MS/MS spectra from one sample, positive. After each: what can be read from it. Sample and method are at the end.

{"Title": "S1", "Z": "1+", "Precursor": 766.2480, "peaks": [[60.0445,7,"C2H6NO+"],[70.0286,11,"C3H4NO+"],[70.0650,8,"C4H8N+"],[74.0058,6,"C2H4NS+"],[76.0215,5,"C2H6NS+"],[84.0444,5,"C4H6NO+"],[84.0806,7,"C5H10N+"],[86.0963,100,"C5H12N+"],[87.0552,14,"C3H7N2O+"],[88.0392,20,"C3H6NO2+"],[98.0233,4,"C4H4NO2+"],[99.0552,10,"C4H7N2O+"],[110.0235,5,"C5H4NO2+"],[110.0709,4,"C5H8N3+"],[122.0268,18,"C3H8NO2S+"],[127.0502,15,"C5H7N2O2+"],[131.9938,5,"C4H6NS2+"],[139.0502,5,"C6H7N2O2+"],[143.1178,20,"C7H15N2O+"],[145.0431,4,"C5H9N2OS+"],[145.0606,6,"C5H9N2O3+"],[171.1126,5,"C8H15N2O2+"],[172.0713,6,"C6H10N3O3+"],[179.0452,5],[184.0712,7,"C7H10N3O3+"],[185.0557,6,"C7H9N2O4+"],[224.0661,5],[235.1117,5],[242.0770,4],[281.0869,4],[338.0463,5],[730.2265,8,"C27H40N9O11S2+ (2 H2O lost)"],[731.2115,6,"C27H39N8O12S2+ (H2O + NH3 lost)"],[748.2383,12,"C27H42N9O12S2+ (H2O lost)"],[749.2243,14,"C27H41N8O13S2+ (NH3 lost)"],[766.2468,47,"precursor"]]}
ID: Likely formula C27H43N9O13S2 ([M+H]+, ion C27H44N9O13S2+). RT 186 s.

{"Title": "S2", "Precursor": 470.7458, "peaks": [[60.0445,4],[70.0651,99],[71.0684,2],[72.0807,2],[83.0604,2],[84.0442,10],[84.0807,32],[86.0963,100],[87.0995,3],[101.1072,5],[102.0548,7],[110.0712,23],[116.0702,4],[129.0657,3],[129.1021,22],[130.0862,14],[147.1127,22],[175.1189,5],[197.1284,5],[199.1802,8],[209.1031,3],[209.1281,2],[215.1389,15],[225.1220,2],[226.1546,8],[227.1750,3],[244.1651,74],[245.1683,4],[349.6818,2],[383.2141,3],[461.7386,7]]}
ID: Fragments with one fitting formula: 147.1127 C6H15N2O2+, 130.0862 C6H12NO2+, 129.1021 C6H13N2O+, 110.0712 C5H8N3+, 102.0548 C4H8NO2+, 101.1072 C5H13N2+, 86.0963 C5H12N+, 84.0807 C5H10N+, 84.0442 C4H6NO+, 70.0651 C4H8N+. Often a marker: 110.0712 (histidine immonium), 86.0963 (leucine or isoleucine immonium), 84.0807 (lysine or pipecolate immonium); isomers are possible. No formula scored well. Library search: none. RT 199 s.

{"Title": "S3", "Z": "1+", "Precursor": 628.3768, "peaks": [[55.0545,5,"C4H7+"],[56.0497,2],[60.0445,7,"C2H6NO+"],[69.0700,3,"C5H9+"],[70.0651,55,"C4H8N+"],[72.0807,48,"C4H10N+"],[84.0443,5,"C4H6NO+"],[84.0808,8,"C5H10N+"],[86.0963,35,"C5H12N+"],[87.0552,6,"C3H7N2O+"],[102.0550,4,"C4H8NO2+"],[105.0657,2],[110.0713,5,"C5H8N3+"],[112.0867,13,"C5H10N3+"],[113.0709,3,"C5H9N2O+"],[115.0865,9,"C5H11N2O+"],[116.0705,15,"C5H10NO2+"],[127.0865,3,"C6H11N2O+"],[128.1071,5,"C7H14NO+"],[129.1021,6,"C6H13N2O+"],[130.0499,2],[136.0751,2],[140.0815,2],[147.1127,2],[155.0814,3,"C7H11N2O2+"],[172.1074,7,"C7H14N3O2+"],[173.1284,49,"C8H17N2O2+"],[197.1039,5,"C8H13N4O2+"],[201.1232,17,"C9H17N2O3+"],[213.1231,2],[255.1451,4,"C11H19N4O3+"],[296.1711,4],[314.1805,2],[513.3187,2],[531.3246,3,"C22H43N8O7+ (C5H7NO lost)"],[628.3775,100,"precursor"]]}
ID: Tentative composition C27H50N9O8+. RT 202 s.

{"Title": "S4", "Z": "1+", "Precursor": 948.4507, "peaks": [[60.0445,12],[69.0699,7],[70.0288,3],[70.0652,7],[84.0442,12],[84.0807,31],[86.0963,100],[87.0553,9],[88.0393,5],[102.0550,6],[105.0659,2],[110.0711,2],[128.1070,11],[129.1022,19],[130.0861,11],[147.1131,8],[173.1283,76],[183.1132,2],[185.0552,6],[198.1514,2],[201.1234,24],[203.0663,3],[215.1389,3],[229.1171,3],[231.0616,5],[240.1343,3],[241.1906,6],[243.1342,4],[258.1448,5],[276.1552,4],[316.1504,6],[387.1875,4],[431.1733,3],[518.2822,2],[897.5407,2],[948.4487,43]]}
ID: Fragments with one fitting formula: 173.1283 C8H17N2O2+, 147.1131 C6H15N2O2+, 130.0861 C6H12NO2+, 129.1022 C6H13N2O+, 128.1070 C7H14NO+, 102.0550 C4H8NO2+, 87.0553 C3H7N2O+, 86.0963 C5H12N+, 84.0807 C5H10N+, 84.0442 C4H6NO+, 70.0652 C4H8N+, 69.0699 C5H9+, 60.0445 C2H6NO+. Often a marker: 86.0963 (leucine or isoleucine immonium), 84.0807 (lysine or pipecolate immonium); isomers are possible. No formula scored well. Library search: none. RT 209 s.

{"Title": "S5", "Z": "1+", "Precursor": 527.2820, "peaks": [[56.0496,2],[60.0445,2],[70.0651,100,"C4H8N+"],[72.0807,10,"C4H10N+"],[74.0599,3],[84.0442,4],[84.0806,14,"C5H10N+"],[86.0963,67,"C5H12N+"],[87.0551,4,"C3H7N2O+"],[88.0390,2],[110.0712,11,"C5H8N3+"],[120.0807,5,"C8H10N+"],[125.0708,37,"C6H9N2O+"],[129.1021,7,"C6H13N2O+"],[136.0754,4,"C8H10NO+"],[151.0741,3],[153.0657,2],[164.0815,3],[183.1491,3],[184.1084,3],[195.0761,16,"C9H11N2O3+"],[203.1024,21,"C8H15N2O4+"],[212.1026,26,"C9H14N3O3+"],[215.1392,2],[220.1441,27,"C12H18N3O+"],[262.1547,3],[266.1492,22,"C13H20N3O3+"],[297.1910,5],[307.1753,5],[308.1599,19,"C15H22N3O4+"],[316.1848,6],[325.1863,47],[327.1663,4],[527.2841,10,"precursor"]]}
ID: Tentative composition C23H39N6O8+. RT 212 s.

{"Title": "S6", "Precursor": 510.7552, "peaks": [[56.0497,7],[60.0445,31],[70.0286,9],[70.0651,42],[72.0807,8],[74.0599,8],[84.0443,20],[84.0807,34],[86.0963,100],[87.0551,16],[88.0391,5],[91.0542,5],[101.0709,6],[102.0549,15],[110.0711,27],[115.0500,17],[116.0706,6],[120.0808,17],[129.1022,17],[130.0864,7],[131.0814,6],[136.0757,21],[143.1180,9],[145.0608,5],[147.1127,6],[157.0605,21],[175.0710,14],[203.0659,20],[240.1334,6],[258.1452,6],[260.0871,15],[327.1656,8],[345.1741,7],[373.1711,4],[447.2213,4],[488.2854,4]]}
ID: Fragments with one fitting formula: 157.0605 C6H9N2O3+, 147.1127 C6H15N2O2+, 143.1180 C7H15N2O+, 136.0757 C8H10NO+, 131.0814 C5H11N2O2+, 130.0864 C6H12NO2+, 129.1022 C6H13N2O+, 120.0808 C8H10N+, 116.0706 C5H10NO2+, 115.0500 C4H7N2O2+, 110.0711 C5H8N3+, 102.0549 C4H8NO2+, 101.0709 C4H9N2O+, 87.0551 C3H7N2O+, 86.0963 C5H12N+, 84.0807 C5H10N+, 84.0443 C4H6NO+, 74.0599 C3H8NO+, 72.0807 C4H10N+, 70.0651 C4H8N+, 70.0286 C3H4NO+, 60.0445 C2H6NO+, 56.0497 C3H6N+. Often a marker: 136.0757 (tyrosine immonium), 120.0808 (phenylalanine immonium), 110.0711 (histidine immonium); isomers are possible. No formula scored well. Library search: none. RT 212 s.

{"Title": "S7", "Z": "1+", "Precursor": 731.3557, "peaks": [[56.0499,11,"C3H6N+"],[70.0650,58,"C4H8N+"],[72.0807,100,"C4H10N+"],[84.0442,60,"C4H6NO+"],[84.0807,34,"C5H10N+"],[86.0963,94,"C5H12N+"],[87.0551,25,"C3H7N2O+"],[102.0548,97,"C4H8NO2+"],[110.0712,30,"C5H8N3+"],[115.0500,60,"C4H7N2O2+"],[129.1021,21,"C6H13N2O+"],[130.0499,24,"C5H8NO3+"],[138.0914,15,"C8H12NO+"],[157.1342,12,"C8H17N2O+"],[170.0445,10,"C7H8NO4+"],[183.1128,62,"C9H15N2O2+"],[187.0712,39,"C7H11N2O4+"],[201.0867,26,"C8H13N2O4+"],[201.1230,35,"C9H17N2O3+"],[211.1075,35,"C10H15N2O3+"],[229.1180,10,"C10H17N2O4+"],[240.1349,10],[244.0921,42,"C9H14N3O5+"],[258.1082,13,"C10H16N3O5+"],[268.1272,17],[315.1295,28,"C12H19N4O6+"],[325.1509,13],[428.2119,18],[454.1954,22],[472.2029,11],[525.2285,32],[543.2389,27,"C22H35N6O10+"],[557.2581,14],[628.3275,10,"C27H46N7O10+"],[656.3254,29,"C28H46N7O11+ (C2H5NO2 lost)"],[731.3495,29,"precursor"]]}
ID: Tentative composition C30H51N8O13+. RT 215 s.

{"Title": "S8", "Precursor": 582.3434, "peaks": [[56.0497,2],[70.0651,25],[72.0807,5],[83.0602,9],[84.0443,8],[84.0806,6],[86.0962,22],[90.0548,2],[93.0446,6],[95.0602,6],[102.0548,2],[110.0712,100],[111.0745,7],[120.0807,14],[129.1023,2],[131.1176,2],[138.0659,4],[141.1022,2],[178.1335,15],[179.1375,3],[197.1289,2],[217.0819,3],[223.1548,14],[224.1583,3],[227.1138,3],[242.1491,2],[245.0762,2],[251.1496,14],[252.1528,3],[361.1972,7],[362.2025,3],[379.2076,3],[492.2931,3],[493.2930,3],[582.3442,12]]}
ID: Likely formula C26H44N8O7 ([M+H]+, ion C26H45N8O7+). The selected precursor is its M+1 isotope peak. RT 218 s.

{"Title": "S9", "Z": "1+", "Precursor": 775.4344, "peaks": [[70.0650,100,"C4H8N+"],[72.0806,6,"C4H10N+"],[84.0442,4,"C4H6NO+"],[84.0806,21,"C5H10N+"],[86.0963,21,"C5H12N+"],[102.0548,3],[110.0710,3],[120.0806,18,"C8H10N+"],[129.1019,15,"C6H13N2O+"],[130.0863,9,"C6H12NO2+"],[141.1020,3],[147.1126,11,"C6H15N2O2+"],[157.1334,2],[169.0970,4],[191.1174,3],[199.1076,24,"C9H15N2O3+"],[218.1494,6,"C9H20N3O3+"],[227.1021,28,"C10H15N2O4+"],[365.2172,4],[374.1683,5],[591.3107,10],[775.4342,41,"precursor"]]}
ID: Tentative composition C37H59N8O10+. RT 220 s.

{"Title": "S10", "Precursor": 531.2775, "peaks": [[55.0543,7,"C4H7+"],[56.0497,11,"C3H6N+"],[70.0650,49,"C4H8N+"],[72.0807,70,"C4H10N+"],[74.0598,5,"C3H8NO+"],[75.0552,10,"C2H7N2O+"],[83.0602,6,"C4H7N2+"],[84.0443,80,"C4H6NO+"],[84.0806,18,"C5H10N+"],[85.0394,16,"C3H5N2O+"],[86.0963,60,"C5H12N+"],[87.0552,8,"C3H7N2O+"],[88.0391,26,"C3H6NO2+"],[101.0708,100,"C4H9N2O+"],[110.0711,18,"C5H8N3+"],[118.0860,6,"C5H12NO2+"],[120.0809,7,"C8H10N+"],[127.0500,28,"C5H7N2O2+"],[129.0656,12,"C5H9N2O2+"],[129.1021,10,"C6H13N2O+"],[132.1019,9,"C6H14NO2+"],[136.0755,5,"C8H10NO+"],[141.0662,5,"C6H9N2O2+"],[145.0606,25,"C5H9N2O3+"],[155.0447,8,"C6H7N2O3+"],[169.0606,5,"C7H9N2O3+"],[172.0713,18,"C6H10N3O3+"],[173.0555,38,"C6H9N2O4+"],[183.1127,14,"C9H15N2O2+"],[186.0870,15,"C7H12N3O3+"],[190.0820,25,"C6H12N3O4+"],[231.1686,5],[283.1030,12],[301.1135,74,"C11H17N4O6+"],[372.1855,8],[400.1812,26,"C16H26N5O7+"]]}
ID: Tentative composition C22H39N6O9+. The call may need more than this one scan. RT 220 s.

{"Title": "S11", "Z": "1+", "Precursor": 815.4235, "peaks": [[55.0544,8,"C4H7+"],[70.0650,12,"C4H8N+"],[72.0806,100,"C4H10N+"],[86.0962,56,"C5H12N+"],[87.0550,4,"C3H7N2O+"],[98.0964,4],[112.1119,5,"C7H14N+"],[140.1431,7,"C9H18N+"],[141.0654,13,"C6H9N2O2+"],[143.1176,21,"C7H15N2O+"],[157.1331,10,"C8H17N2O+"],[158.0924,4],[159.0761,13,"C6H11N2O3+"],[169.0610,4],[169.1338,3],[171.1125,19,"C8H15N2O2+"],[185.1279,10,"C9H17N2O2+"],[186.0869,8,"C7H12N3O3+"],[187.0710,19,"C7H11N2O4+"],[211.1801,6,"C12H23N2O+"],[212.1025,4,"C9H14N3O3+"],[258.1078,17,"C10H16N3O5+"],[286.1389,21,"C12H20N3O5+"],[300.1541,6,"C13H22N3O5+"],[312.1559,3],[357.1750,6],[371.1914,7],[442.2200,6,"C21H28N7O4+"],[470.2595,10],[541.2964,9],[610.3211,3],[638.3106,7,"C23H44N9O12+"],[655.3393,5,"C28H47N8O10+"],[709.3506,5,"C31H49N8O11+"],[726.3755,10,"C31H52N9O11+ (C3H7NO2 lost)"],[815.4285,7,"precursor"]]}
ID: Tentative composition C34H59N10O13+. RT 223 s.

{"Title": "S12", "Precursor": 664.2947, "peaks": [[56.0496,26,"C3H6N+"],[60.0445,16,"C2H6NO+"],[61.0107,14,"C2H5S+"],[68.0494,11,"C4H6N+"],[70.0650,61,"C4H8N+"],[72.0807,8,"C4H10N+"],[74.0598,13,"C3H8NO+"],[84.0442,29,"C4H6NO+"],[84.0807,8,"C5H10N+"],[86.0963,47,"C5H12N+"],[102.0548,29,"C4H8NO2+"],[104.0527,32,"C4H10NS+"],[113.0707,100,"C5H9N2O+"],[116.0706,8,"C5H10NO2+"],[120.0807,9,"C8H10N+"],[131.0814,15,"C5H11N2O2+"],[132.1017,10,"C6H14NO2+"],[136.0755,13,"C8H10NO+"],[139.0864,8,"C7H11N2O+"],[141.0659,9,"C6H9N2O2+"],[143.1177,18,"C7H15N2O+"],[145.0606,9,"C5H9N2O3+"],[155.0813,18,"C7H11N2O2+"],[159.0761,14,"C6H11N2O3+"],[161.0741,31,"C6H13N2OS+"],[175.1187,10,"C6H15N4O2+"],[181.0603,11,"C8H9N2O3+"],[187.0896,9,"C8H15N2OS+"],[189.0690,20],[189.1230,14,"C8H17N2O3+"],[199.0715,11],[318.1116,8],[458.1689,17],[476.1784,14],[628.3463,9],[664.2936,8,"precursor"]]}
ID: Likely formula C26H45N7O11S ([M+H]+, ion C26H46N7O11S+). RT 225 s.

{"Title": "S13", "Precursor": 519.2608, "peaks": [[56.0496,26,"C3H6N+"],[60.0445,8,"C2H6NO+"],[61.0107,13,"C2H5S+"],[70.0650,100,"C4H8N+"],[72.0807,45,"C4H10N+"],[74.0599,10,"C3H8NO+"],[83.0601,10,"C4H7N2+"],[84.0442,29,"C4H6NO+"],[84.0806,62,"C5H10N+"],[86.0963,72,"C5H12N+"],[101.0711,9,"C4H9N2O+"],[102.0548,12,"C4H8NO2+"],[104.0526,27,"C4H10NS+"],[110.0711,75,"C5H8N3+"],[120.0807,36,"C8H10N+"],[129.0656,7,"C5H9N2O2+"],[129.1020,46,"C6H13N2O+"],[130.0649,22,"C9H8N+"],[132.0803,12,"C9H10N+"],[136.0757,7,"C8H10NO+"],[141.1021,7,"C7H13N2O+"],[144.0807,24,"C10H10N+"],[145.0759,8,"C9H9N2+"],[147.1124,7,"C6H15N2O2+"],[159.0912,41,"C10H11N2+"],[170.0597,15],[187.0864,21,"C11H11N2O+"],[200.1424,13,"C14H18N+"],[227.1549,9,"C15H19N2+"],[247.0739,8,"C9H15N2O4S+"],[255.1487,14],[272.1751,45,"C16H22N3O+"],[300.1704,24,"C9H26N5O4S+"],[437.8824,9],[438.2190,7],[519.2567,10,"precursor"]]}
ID: Tentative composition C21H39N6O7S+. Another ion of the same compound would help confirm this. RT 225 s.

{"Title": "S14", "Precursor": 444.2812, "peaks": [[56.0497,3],[69.0699,5,"C5H9+"],[70.0651,10,"C4H8N+"],[72.0807,14,"C4H10N+"],[83.0602,11,"C4H7N2+"],[84.0443,33,"C4H6NO+"],[84.0807,11,"C5H10N+"],[86.0963,100,"C5H12N+"],[89.0708,8,"C3H9N2O+"],[101.0708,30,"C4H9N2O+"],[110.0712,5,"C5H8N3+"],[120.0807,5,"C8H10N+"],[129.1022,6,"C6H13N2O+"],[130.0498,7,"C5H8NO3+"],[131.1180,2],[132.1018,7,"C6H14NO2+"],[147.0763,7,"C5H11N2O3+"],[157.1334,11,"C8H17N2O+"],[166.0496,3],[183.0759,3],[185.1283,13,"C9H17N2O2+"],[196.1443,2],[197.1282,7,"C10H17N2O2+"],[200.1027,7,"C8H14N3O3+"],[242.1494,25,"C11H20N3O3+"],[243.1334,14,"C11H19N2O4+"],[260.1600,20,"C11H22N3O4+"],[313.1865,13,"C14H25N4O4+"],[331.1971,5,"C14H27N4O5+"]]}
ID: Likely formula C20H37N5O6 ([M+H]+, ion C20H38N5O6+). RT 228 s.

{"Title": "S15", "Z": "1+", "Precursor": 389.2390, "peaks": [[60.0445,10,"C2H6NO+"],[70.0651,24,"C4H8N+"],[72.0807,84,"C4H10N+"],[74.0599,21,"C3H8NO+"],[84.0807,7,"C5H10N+"],[86.0963,98,"C5H12N+"],[101.0709,9,"C4H9N2O+"],[115.0500,11,"C4H7N2O2+"],[116.0704,17,"C5H10NO2+"],[120.0804,8,"C8H10N+"],[122.0596,8,"C7H8NO+"],[126.0548,10,"C6H8NO2+"],[128.1068,6,"C7H14NO+"],[129.1022,11,"C6H13N2O+"],[131.0815,7,"C5H11N2O2+"],[132.0804,8,"C9H10N+"],[132.1020,12,"C6H14NO2+"],[136.0394,19,"C7H6NO2+"],[143.1179,18,"C7H15N2O+"],[150.0548,12,"C8H8NO2+"],[152.0705,7,"C8H10NO2+"],[159.0761,7,"C6H11N2O3+"],[159.0915,6,"C10H11N2+"],[164.0340,83,"C8H6NO3+"],[171.1125,7,"C8H15N2O2+"],[173.1283,37,"C8H17N2O2+"],[178.0495,18,"C9H8NO3+"],[187.0870,9,"C11H11N2O+"],[187.1438,10,"C9H19N2O2+"],[189.1234,13,"C8H17N2O3+"],[201.1227,24,"C9H17N2O3+"],[219.1335,15,"C9H19N2O4+"],[224.0549,100],[246.1231,12],[258.1442,13,"C11H20N3O4+"],[274.1180,13]]}
ID: Tentative composition C17H33N4O6+. RT 230 s.

{"Title": "S16", "Precursor": 546.0902, "peaks": [[57.0337,25,"C3H5O+"],[69.0334,9,"C4H5O+"],[70.0651,46],[72.0807,28],[73.0283,36,"C3H5O2+"],[76.9787,8,"C2H2ClO+"],[81.0333,4,"C5H5O+"],[84.0443,18],[84.0806,13],[85.0283,48,"C4H5O2+"],[86.0963,100],[87.0551,5],[90.9944,5,"C3H4ClO+"],[97.0283,14,"C5H5O2+"],[102.0549,15],[110.0711,17],[115.0389,21,"C5H7O3+"],[120.0807,9],[121.0051,7,"C4H6ClO2+"],[129.1021,5],[133.0496,9,"C5H9O4+"],[141.0658,6],[143.1169,5],[145.0049,14,"C6H6ClO2+"],[155.0812,4],[159.0765,7],[163.0156,9,"C6H8ClO3+"],[180.9815,44,"C6H7Cl2O2+"],[181.0257,9,"C6H10ClO4+"],[186.0874,4],[187.0710,10],[198.9922,41,"C6H9Cl2O3+"],[201.1230,5],[215.1391,8],[300.1548,7],[313.0234,13]]}
ID: Tentative composition C17H31Cl3NO12+. RT 230 s.

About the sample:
Organism: Mus musculus
Mass spectrometer: Q Exactive
This injection: material: cecum; extract: 70% methanol
Title: BAAT knockout mouse metabolome
